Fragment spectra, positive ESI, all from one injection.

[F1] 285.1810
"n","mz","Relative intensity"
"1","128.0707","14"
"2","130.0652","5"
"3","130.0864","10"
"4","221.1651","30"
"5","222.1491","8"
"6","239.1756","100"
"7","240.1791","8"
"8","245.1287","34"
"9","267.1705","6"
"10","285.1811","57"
C14H25N2O4+; most likely C14H24N2O4 as [M+H]+. No structure assigned. Likely class: Carboxylic acids and derivatives. tR 166 s.
Peak assignments: 285.1811: C14H25N2O4+ precursor | 267.1705: C14H23N2O3+ loss of H2O | 239.1756: C13H23N2O2+ loss of CH2O2 | 222.1491: C13H20NO2+ loss of CH5NO2 | 221.1651: C13H21N2O+ loss of CH2O2 + H2O | 130.0864: C6H12NO2+ | 130.0652: C9H8N+ | 128.0707: C6H10NO2+

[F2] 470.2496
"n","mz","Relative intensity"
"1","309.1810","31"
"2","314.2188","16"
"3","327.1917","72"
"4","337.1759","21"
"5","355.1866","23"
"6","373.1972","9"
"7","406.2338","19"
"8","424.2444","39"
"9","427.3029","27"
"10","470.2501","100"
Best ion formula, uncertain: C22H36N3O8+. tR 171 s.
Peak assignments: 470.2501: C22H36N3O8+ precursor | 424.2444: C21H34N3O6+ loss of CH2O2 | 406.2338: C21H32N3O5+ loss of CH2O2 + H2O | 373.1972: C17H29N2O7+ loss of C5H7NO | 355.1866: C17H27N2O6+ | 337.1759: C17H25N2O5+ | 327.1917: C16H27N2O5+ | 309.1810: C16H25N2O4+

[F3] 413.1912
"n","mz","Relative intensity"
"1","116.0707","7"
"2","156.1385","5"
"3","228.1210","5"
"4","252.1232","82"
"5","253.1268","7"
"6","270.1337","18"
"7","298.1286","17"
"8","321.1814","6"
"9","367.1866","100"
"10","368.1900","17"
C19H29N2O8+; most likely C19H28N2O8 as [M+H]+. No structure assigned. Likely class: Carboxylic acids and derivatives. tR 179 s.
Peak assignments: 367.1866: C18H27N2O6+ loss of CH2O2 | 321.1814: C17H25N2O4+ loss of C2H4O4 | 298.1286: C14H20NO6+ | 270.1337: C13H20NO5+ | 252.1232: C13H18NO4+ | 156.1385: C9H18NO+ | 116.0707: C5H10NO2+

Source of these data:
Species: Paenibacillus sp. OK003
Instrument: Q Exactive
Sample: extract: methanol-water (1:1); strain: Paenibacillus sp. OK003; material: culture supernatant; method: C18 reverse phase, positive mode, Q Exactive; medium: R2A
Dataset: Populus trees 153 microbial isolates
Tags: Populus tree, Plant-microbiome
